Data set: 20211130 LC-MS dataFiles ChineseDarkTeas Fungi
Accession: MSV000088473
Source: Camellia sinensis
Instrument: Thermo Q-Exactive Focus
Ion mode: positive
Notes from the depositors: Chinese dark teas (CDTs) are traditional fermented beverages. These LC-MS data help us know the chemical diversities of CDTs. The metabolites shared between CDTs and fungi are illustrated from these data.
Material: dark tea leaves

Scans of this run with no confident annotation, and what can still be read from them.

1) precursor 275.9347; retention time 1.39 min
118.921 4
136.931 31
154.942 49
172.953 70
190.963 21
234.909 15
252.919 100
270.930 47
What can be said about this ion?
Reads as inorganic or metal-containing ion.

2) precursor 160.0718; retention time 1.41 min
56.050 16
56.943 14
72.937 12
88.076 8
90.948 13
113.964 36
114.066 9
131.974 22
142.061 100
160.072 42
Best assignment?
C5H10N3O3+; most likely C5H9N3O3 as [M+H]+. No structure assigned.
Chance of each structure for C5H9N3O3 [M+H]+: 3-imino-1,2,4-oxadiazepane-5-carboxylic acid, N=C1NOCCC(C(=O)O)N1: 0.14; NC1=NC(C(=O)O)C(CO)N1: 0.06; none of these: 0.80
Fragment ions: 160.072: C5H10N3O3+ precursor; 142.061: C5H8N3O2+; 114.066: C4H8N3O+; 88.076: C4H10NO+; 56.050: C3H6N+

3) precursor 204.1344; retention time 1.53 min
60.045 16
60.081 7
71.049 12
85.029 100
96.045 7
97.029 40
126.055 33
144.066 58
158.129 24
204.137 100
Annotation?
Ranked ion formulas (unconfirmed): C8H18N3O3+ 0.90. Top candidate: [M+H]+ of C8H17N3O3. If C8H18N3O3+: fragment formulas: 158.129 C7H16N3O+, 144.066 C6H10NO3+, 126.055 C6H8NO2+, 97.029 C5H5O2+, 96.045 C5H6NO+, 85.029 C4H5O2+, 71.049 C4H7O+, 60.081 C3H10N+, 60.045 C2H6NO+. Losses from the precursor: CH2O2 to 158.129.
